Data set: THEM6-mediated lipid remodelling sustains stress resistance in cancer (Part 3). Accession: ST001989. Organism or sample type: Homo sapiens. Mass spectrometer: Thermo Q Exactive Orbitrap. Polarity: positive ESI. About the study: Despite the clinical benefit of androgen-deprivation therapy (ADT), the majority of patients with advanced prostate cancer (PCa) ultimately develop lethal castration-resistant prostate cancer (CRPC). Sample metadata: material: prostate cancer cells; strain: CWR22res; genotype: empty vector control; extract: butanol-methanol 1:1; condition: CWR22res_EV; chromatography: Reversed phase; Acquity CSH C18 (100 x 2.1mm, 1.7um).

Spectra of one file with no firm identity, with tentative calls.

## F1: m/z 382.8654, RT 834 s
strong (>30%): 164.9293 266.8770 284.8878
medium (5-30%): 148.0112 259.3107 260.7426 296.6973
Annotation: Reads as inorganic or metal-containing ion. (p = 0.80)

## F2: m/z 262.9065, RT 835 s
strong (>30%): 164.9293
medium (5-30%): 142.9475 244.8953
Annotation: Reads as inorganic or metal-containing ion. (p = 0.80)

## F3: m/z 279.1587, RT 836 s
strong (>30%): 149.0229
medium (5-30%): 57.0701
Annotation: [M+H]+ of C16H22O4; a weak lead is Dibutyl phthalate, CCCCOC(=O)c1ccccc1C(=O)OCCCC or something close to it. Likely class: Benzene and substituted derivatives. (p = 0.55).
Annotated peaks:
- 57.0701 C4H9+
- 149.0229 C8H5O3+
Chance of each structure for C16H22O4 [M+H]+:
- Dibutyl phthalate, CCCCOC(=O)c1ccccc1C(=O)OCCCC: 55%
- Diisobutyl phthalate, CC(C)COC(=O)c1ccccc1C(=O)OCC(C)C: 11%
- something else: 34%

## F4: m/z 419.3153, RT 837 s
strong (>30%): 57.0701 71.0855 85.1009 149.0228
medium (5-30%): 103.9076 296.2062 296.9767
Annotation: Candidate ion formulas, none certain: C26H43O4+ (score 0.80, explains 73%). If right, neutral C26H42O4, [M+H]+. Under C26H43O4+: assigned ions: 149.0228 C8H5O3+, 85.1009 C6H13+, 71.0855 C5H11+, 57.0701 C4H9+. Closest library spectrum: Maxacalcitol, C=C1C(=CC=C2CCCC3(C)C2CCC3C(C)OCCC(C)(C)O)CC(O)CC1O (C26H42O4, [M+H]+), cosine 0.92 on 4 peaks; too weak to name it.

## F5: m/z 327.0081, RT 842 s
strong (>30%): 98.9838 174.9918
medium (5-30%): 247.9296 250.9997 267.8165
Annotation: Best ion formula, uncertain: C9H19Cl3O4P+. (p = 0.80).
Chance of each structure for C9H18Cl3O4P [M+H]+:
- Tris(2-chloropropyl) phosphate, CC(Cl)COP(=O)(OCC(C)Cl)OCC(C)Cl: 39%
- Tris(1-chloro-2-propyl)phosphate, CC(CCl)OP(=O)(OC(C)CCl)OC(C)CCl: 17%
- bis(1-chloropropan-2-yl) 2-chloropropyl phosphate, CC(Cl)COP(=O)(OC(C)CCl)OC(C)CCl: 6%
- 1-chloropropan-2-yl bis(2-chloropropyl) phosphate, CC(Cl)COP(=O)(OCC(C)Cl)OC(C)CCl: 4%
- Tris(3-chloropropyl) phosphate, O=P(OCCCCl)(OCCCCl)OCCCCl: 4%
- something else: 30%

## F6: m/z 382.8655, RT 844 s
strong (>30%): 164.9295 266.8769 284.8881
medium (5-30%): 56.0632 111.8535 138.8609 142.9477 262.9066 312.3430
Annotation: Reads as inorganic or metal-containing ion. (p = 0.80)

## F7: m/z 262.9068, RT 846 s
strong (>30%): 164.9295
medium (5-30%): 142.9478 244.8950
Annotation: Reads as inorganic or metal-containing ion. (p = 0.80)

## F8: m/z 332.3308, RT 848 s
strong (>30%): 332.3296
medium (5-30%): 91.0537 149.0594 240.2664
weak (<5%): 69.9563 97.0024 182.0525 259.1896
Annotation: Composition C23H42N+; not identified further.

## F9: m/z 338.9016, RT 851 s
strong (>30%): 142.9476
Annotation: Reads as inorganic or metal-containing ion. (p = 0.65)

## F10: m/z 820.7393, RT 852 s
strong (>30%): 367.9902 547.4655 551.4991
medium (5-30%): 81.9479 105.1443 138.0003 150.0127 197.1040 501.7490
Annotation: Best ion formula, uncertain: C51H98NO6+. Much of the strong signal is not assigned to this ion.

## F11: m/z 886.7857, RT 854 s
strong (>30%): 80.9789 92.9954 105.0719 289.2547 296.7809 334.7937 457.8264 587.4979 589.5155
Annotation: Likely formula C56H100O6 ([M+NH4]+, ion C56H104NO6+). Much of the strong signal is not assigned to this ion.

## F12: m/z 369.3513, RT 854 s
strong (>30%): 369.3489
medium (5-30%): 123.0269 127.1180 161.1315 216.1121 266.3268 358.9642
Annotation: Composition C27H45+; not identified further. This scan alone may not settle the call.

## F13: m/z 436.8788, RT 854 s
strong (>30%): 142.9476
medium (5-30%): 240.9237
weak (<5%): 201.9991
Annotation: Reads as inorganic or metal-containing ion. (p = 0.65)

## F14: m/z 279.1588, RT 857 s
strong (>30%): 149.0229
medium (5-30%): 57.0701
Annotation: [M+H]+ of C16H22O4; a weak lead is Dibutyl phthalate, CCCCOC(=O)c1ccccc1C(=O)OCCCC or something close to it. Likely class: Benzene and substituted derivatives. (p = 0.55).
Annotated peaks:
- 57.0701 C4H9+
- 149.0229 C8H5O3+
Chance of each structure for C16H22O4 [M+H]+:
- Dibutyl phthalate, CCCCOC(=O)c1ccccc1C(=O)OCCCC: 55%
- Diisobutyl phthalate, CC(C)COC(=O)c1ccccc1C(=O)OCC(C)C: 11%
- something else: 34%

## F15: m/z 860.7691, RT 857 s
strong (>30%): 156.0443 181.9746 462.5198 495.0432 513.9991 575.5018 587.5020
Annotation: Composition C54H102NO6+; not identified further.

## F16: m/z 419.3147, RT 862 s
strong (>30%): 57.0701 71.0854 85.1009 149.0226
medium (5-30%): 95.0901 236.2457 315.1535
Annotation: Candidate ion formulas, none certain: C26H43O4+ (score 0.61, explains 68%). If right, neutral C26H42O4, [M+H]+. Under C26H43O4+: fragments: 149.0226 C8H5O3+, 85.1009 C6H13+, 71.0854 C5H11+, 57.0701 C4H9+. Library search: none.
